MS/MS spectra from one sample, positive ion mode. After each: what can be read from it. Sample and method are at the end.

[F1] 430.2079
strong (>30%): 257.1178 271.1333 [C17H19O3+] 289.1435 [C17H21O4+] 299.1275 [C18H19O4+] 303.1226 [C17H19O5+] 317.1387 [C18H21O5+] 331.1546 [C19H23O5+] 335.1493 [C18H23O6+] 345.1342 [C19H21O6+] 349.1652 [C19H25O6+] 363.1444 [C19H23O7+] 377.1605 [C20H25O7+] 381.1578 395.1733
-> Ion formula C20H32NO9+; adduct and structure open. Observed at 6.0 min.

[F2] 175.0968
strong (>30%): 111.0441 [C6H7O2+] 115.0754 [C6H11O2+ (piece *CCCCC(=O)OC)] 129.0546 [C6H9O3+] 143.0704 [C7H11O3+]
medium (5-30%): 83.0493 [C5H7O+] 97.0649 [C6H9O+] 161.0810 [C7H13O4+]
-> Likely Dimethyl adipate, COC(=O)CCCCC(=O)OC (C8H14O4, [M+H]+). Likely class: Fatty Acyls. Observed at 5.9 min.
Possible structures for C8H14O4 [M+H]+ (probability): 75% Dimethyl adipate, COC(=O)CCCCC(=O)OC | 25% not listed

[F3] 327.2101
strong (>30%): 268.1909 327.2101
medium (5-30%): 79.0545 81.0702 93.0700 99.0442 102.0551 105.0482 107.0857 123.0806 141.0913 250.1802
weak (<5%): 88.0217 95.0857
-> Low-mass fragments fit 141.0913 C8H13O2+, 123.0806 C8H11O+, 107.0857 C8H11+, 102.0551 C4H8NO2+, 99.0442 C5H7O2+, 93.0700 C7H9+, 81.0702 C6H9+, 79.0545 C6H7+. Observed at 6.0 min.

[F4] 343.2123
strong (>30%): 107.0858 [C8H11+] 123.0806 [C8H11O+] 137.1326 [C10H17+] 165.0913 [C10H13O2+] 193.0863 205.1225 211.0965 [C11H15O4+] 233.1180 251.1273 267.1590 [C15H23O4+]
medium (5-30%): 119.0858 [C9H11+] 147.0810 [C10H11O+] 187.1117 [C13H15O+] 308.1577
-> Ion C18H31O6+, likely [M+H]+ of C18H30O6; structure open. A better scan would help confirm this. Observed at 5.8 min.

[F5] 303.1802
strong (>30%): 111.0442 [C6H7O2+] 129.0547 [C6H9O3+] 169.0864 [C9H13O3+] 187.0968 [C9H15O4+]
medium (5-30%): 83.0494 [C5H7O+] 101.0599 [C5H9O2+] 196.1416 197.1328 222.1578 243.1385 245.1382 [C12H21O5+] 268.1632 285.1494 303.1788 [C15H27O6+ (precursor)]
-> Tentative composition C15H27O6+. Observed at 5.8 min.
Possible structures for C15H26O6 [M+H]+ (probability): 45% CC(=O)OCC1CC(CC(=O)OC(C)(C)C)OC(C)(C)O1 | 55% not listed

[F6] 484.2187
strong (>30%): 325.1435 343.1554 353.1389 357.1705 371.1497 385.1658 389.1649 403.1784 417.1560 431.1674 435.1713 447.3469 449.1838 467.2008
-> Ion C23H34NO10+, likely [M+NH4]+ of C23H30O10; structure open. Observed at 5.8 min.

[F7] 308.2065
strong (>30%): 111.0441 [C6H7O2+] 201.1122 273.1697 [C14H25O5+]
medium (5-30%): 101.0598 [C5H9O2+] 129.0547 [C6H9O3+] 147.0653 [C6H11O4+] 183.1017
weak (<5%): 83.0493 [C5H7O+]
-> Ion formula C14H30NO6+; adduct and structure open. Likely class: Fatty Acyls. Observed at 6.0 min.

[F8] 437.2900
strong (>30%): 89.0599 133.0861
medium (5-30%): 81.0701 [C6H9+] 87.0443 [C4H7O2+] 99.0806 [C6H11O+] 107.0853 [C8H11+] 109.0650 [C7H9O+] 143.1069 [C8H15O2+] 177.1125 359.1496 373.1660 419.1649
weak (<5%): 195.1212 341.1398
-> Tentative composition C25H41O6+. A better scan would help confirm this. Observed at 6.0 min.

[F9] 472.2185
strong (>30%): 89.0599 [C4H9O2+] 133.0862 [C6H13O3+] 155.1070 [C9H15O2+]
medium (5-30%): 87.0444 [C4H7O2+] 99.0442 [C5H7O2+] 101.0599 [C5H9O2+] 113.0600 [C6H9O2+] 117.0548 [C5H9O3+] 177.1126 [C8H17O4+] 359.1500 [C20H23O6+] 377.1613 [C20H25O7+] 419.1696 [C22H27O8+] 437.1856 437.2722
-> Ion C22H34NO10+, likely [M+NH4]+ of C22H30O10; structure open. Observed at 6.2 min.

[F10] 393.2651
strong (>30%): 89.0599 133.0862
medium (5-30%): 81.0701 [C6H9+] 87.0443 [C4H7O2+] 99.0806 [C6H11O+] 177.1125 241.1228 315.1231 329.1396 329.1758 347.1503 357.1691 375.1438 375.1823
-> Tentative composition C23H37O5+. Observed at 5.8 min.

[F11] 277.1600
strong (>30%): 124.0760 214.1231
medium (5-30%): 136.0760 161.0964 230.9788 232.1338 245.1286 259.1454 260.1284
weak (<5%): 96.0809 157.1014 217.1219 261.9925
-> Not annotated. Observed at 5.7 min.

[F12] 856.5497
strong (>30%): 89.0599 [C4H9O2+] 133.0861 [C6H13O3+]
medium (5-30%): 87.0443 [C4H7O2+] 99.0806 [C6H11O+] 113.0965 [C7H13O+] 131.0707 [C6H11O3+] 143.1070 [C8H15O2+] 177.1124 [C8H17O4+]
weak (<5%): 81.0700 [C6H9+]
-> Tentative composition C38H82NO19+. Likely class: Organooxygen compounds. Observed at 6.1 min.
Possible structures for C38H78O19 [M+NH4]+ (probability): 8% CCC(CO)(COCCOCCOCCOCCOCCOCCOCCOCCO)COCCOCCOCCOCCOCCOCCOCCOCCO (in silico) | 4% OCCOCCOCCOCCOCCOCCOCCOCCOCCCCOCCOCCOCCOCCOCCOCCOCCOCCOCCO | 88% not listed

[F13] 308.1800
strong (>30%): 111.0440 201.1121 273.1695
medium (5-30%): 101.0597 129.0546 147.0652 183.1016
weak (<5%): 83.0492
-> Low-mass fragments fit 129.0546 C6H9O3+, 101.0597 C5H9O2+. Observed at 6.0 min.

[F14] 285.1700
strong (>30%): 130.0324 137.1328 [C10H17+] 165.0914 [C10H13O2+] 193.0864 211.0967 [C11H15O4+] 227.1283 [C12H19O4+] 249.1489 [C15H21O3+] 267.1591 [C15H23O4+]
medium (5-30%): 95.0856 [C7H11+] 119.0858 [C9H11+] 123.0806 [C8H11O+] 147.0808 [C10H11O+] 203.1433 [C14H19O+] 285.1667
-> Ion C15H25O5+, likely [M+H]+ of C15H24O5; structure open. Observed at 6.1 min.

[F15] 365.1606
strong (>30%): 99.0443 [C5H7O2+] 170.0815 213.1279 [C15H17O+] 241.1230 [C16H17O2+] 273.1492 [C17H21O3+] 287.1285 [C17H19O4+] 301.1448 [C18H21O4+] 319.1547 [C18H23O5+] 329.1756 333.1401 347.1501 [C19H23O6+] 365.1591 [C19H25O7+ (precursor)]
medium (5-30%): 157.1014 [C12H13+] 259.1331 [C16H19O3+]
-> Ion C19H25O7+, likely [M+H]+ of C19H24O7; structure open. Observed at 6.1 min.

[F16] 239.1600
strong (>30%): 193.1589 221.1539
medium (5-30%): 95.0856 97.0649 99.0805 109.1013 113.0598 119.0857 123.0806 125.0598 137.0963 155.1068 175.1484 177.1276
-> Low-mass fragments fit 99.0805 C6H11O+. Observed at 6.0 min.

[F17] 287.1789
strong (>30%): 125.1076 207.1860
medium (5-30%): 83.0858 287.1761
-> Tentative formulas, best first: C14H27N2O2S+, score 0.52. Top candidate: [M+H]+ of C14H26N2O2S. If C14H27N2O2S+: peaks explained: 207.1860 C13H23N2+, 125.1076 C7H13N2+, 83.0858 C6H11+. Observed at 6.1 min.

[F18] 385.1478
strong (>30%): 117.0548 [C5H9O3+] 213.0738 [C8H14NaO5+] 385.1476 [C16H26NaO9+ (precursor)]
medium (5-30%): 195.0632 [C8H12NaO4+] 281.0998 [C12H18NaO6+] 299.1101 [C12H20NaO7+]
weak (<5%): 87.0443 [C4H7O2+] 89.0599 [C4H9O2+] 117.0913 [C6H13O2+] 127.0369 [C4H8NaO3+] 133.0862 [C6H13O3+] 161.0813 [C7H13O4+] 350.1669
-> Tentatively CC(O)CC(=O)OC(C)CC(=O)OC(C)CC(=O)OC(C)CC(=O)O (C16H26O9, [M+Na]+). Observed at 6.2 min.
Possible structures for C16H26O9 [M+Na]+ (probability): 56% CC(O)CC(=O)OC(C)CC(=O)OC(C)CC(=O)OC(C)CC(=O)O | 44% not listed

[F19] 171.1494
strong (>30%): 89.0711 [C3H9N2O+] 171.1495 [C9H19N2O+ (precursor)]
medium (5-30%): 83.0858 [C6H11+]
weak (<5%): 111.0442
-> Ion C9H19N2O+, likely [M+H]+ of C9H18N2O; structure open. Observed at 5.7 min.
Possible structures for C9H18N2O [M+H]+ (probability): 14% 3-Cyclohexyl-1,1-dimethylurea, CN(C)C(=O)NC1CCCCC1 | 5% 1-Cyclohexyl-3-ethylurea, CCNC(=O)NC1CCCCC1 | 81% not listed

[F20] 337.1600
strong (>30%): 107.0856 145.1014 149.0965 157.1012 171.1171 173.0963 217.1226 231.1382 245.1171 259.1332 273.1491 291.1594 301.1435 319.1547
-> Probably not a sample metabolite as such: calcium adduct ion, CaC13H31NO4S+. Observed at 6.2 min.

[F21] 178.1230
strong (>30%): 105.0700 [C8H9+] 122.0965 [C8H12N+]
medium (5-30%): 178.1228 [C11H16NO+ (precursor)]
-> Ion C11H16NO+, likely [M+H]+ of C11H15NO; structure open. Observed at 5.9 min.
Possible structures for C11H15NO [M+H]+ (probability): 31% N-Phenethylpropionamide, CCC(=O)NCCc1ccccc1 | 69% not listed

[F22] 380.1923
strong (>30%): 87.0443 [C4H7O2+] 155.0705 [C8H11O3+] 173.0812 [C8H13O4+] 191.0917 [C8H15O5+]
medium (5-30%): 105.0548 [C4H9O3+] 241.1071 259.1178 [C12H19O6+] 277.1283 [C12H21O7+]
-> Likely CC(O)CC(=O)OC(C)CC(=O)OC(C)CC(=O)OC(C)CC(=O)O (C16H26O9, [M+NH4]+). Likely class: Carboxylic acids and derivatives. Observed at 6.2 min.
Possible structures for C16H26O9 [M+NH4]+ (probability): 71% CC(O)CC(=O)OC(C)CC(=O)OC(C)CC(=O)OC(C)CC(=O)O | 29% not listed

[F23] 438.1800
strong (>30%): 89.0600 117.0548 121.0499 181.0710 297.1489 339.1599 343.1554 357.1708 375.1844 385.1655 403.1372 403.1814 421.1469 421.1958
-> Low-mass fragments fit 121.0499 C4H9O4+, 117.0548 C5H9O3+, 89.0600 C4H9O2+. Possible markers: 89.0600 (polyethylene glycol unit). Observed at 5.8 min.

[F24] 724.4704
strong (>30%): 89.0599 [C4H9O2+] 133.0861 [C6H13O3+]
medium (5-30%): 81.0702 [C6H9+] 87.0443 [C4H7O2+] 99.0806 [C6H11O+] 143.1070 [C8H15O2+] 177.1124 [C8H17O4+] 187.1330 [C10H19O3+]
weak (<5%): 113.0962 [C7H13O+] 131.0704 [C6H11O3+] 707.4429 [C32H67O16+]
-> Ion C32H70NO16+, likely [M+NH4]+ of C32H66O16; structure open. Observed at 5.7 min.

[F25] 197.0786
strong (>30%): 123.0806 [C8H11O+] 147.0807 165.0913 197.0791 [C8H14NaO4+ (precursor)]
medium (5-30%): 93.0700 [C7H9+] 95.0857 [C7H11+] 105.0701 [C8H9+] 109.0649 [C7H9O+] 109.1012 119.0857 121.0650 [C8H9O+] 137.0600 [C8H9O2+] 137.0962 179.1069
-> Tentative composition C8H14NaO4+. A better scan would help confirm this. Observed at 5.9 min.

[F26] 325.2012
strong (>30%): 165.0912 [C10H13O2+] 187.1122 203.1437 [C14H19O+] 205.1227 [C13H17O2+] 233.1174 238.0979 251.1275 [C14H19O4+] 307.1544
medium (5-30%): 107.0858 [C8H11+] 145.1014 [C11H13+] 191.1069 [C12H15O2+] 215.1068 219.1013 289.1437
-> Ion C18H29O5+, likely [M+H]+ of C18H28O5; structure open. Observed at 5.7 min.

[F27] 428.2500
strong (>30%): 101.0599 [C5H9O2+] 117.0548 [C5H9O3+]
medium (5-30%): 89.0599 [C4H9O2+] 161.0813 [C7H13O4+] 347.1476 375.1414 375.1799 393.1524 411.1618
weak (<5%): 129.0912 [C7H13O2+] 333.1319 361.1266 365.1580 393.1920
-> Tentative composition C18H38NO10+. A better scan would help confirm this. Observed at 6.0 min.

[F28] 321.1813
strong (>30%): 164.0709 [C9H10NO2+]
medium (5-30%): 136.0759 [C8H10NO+] 138.0916 [C8H12NO+] 152.0709 [C8H10NO2+] 173.0964 [C12H13O+] 196.0972 [C10H14NO3+] 215.1075 [C14H15O2+] 257.1532 275.1288 [C16H19O4+] 275.1652 285.1491 289.1509 303.1237 303.1605
-> Tentative composition C17H25N2O4+. Observed at 5.9 min.

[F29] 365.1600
strong (>30%): 152.0707 157.1016 [C12H13+] 241.1225 [C16H17O2+] 255.1381 [C17H19O2+] 259.1323 [C16H19O3+] 273.1497 [C17H21O3+] 287.1283 [C17H19O4+] 301.1442 [C18H21O4+] 319.1548 [C18H23O5+] 329.1390 [C19H21O5+] 333.1406 347.1499 [C19H23O6+] 347.1864 365.1588 [C19H25O7+ (precursor)]
-> Ion C19H25O7+, likely [M+H]+ of C19H24O7; structure open. Observed at 5.8 min.

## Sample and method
Source given for the study: environmental samples
Mass spectrometer: Q Exactive
Run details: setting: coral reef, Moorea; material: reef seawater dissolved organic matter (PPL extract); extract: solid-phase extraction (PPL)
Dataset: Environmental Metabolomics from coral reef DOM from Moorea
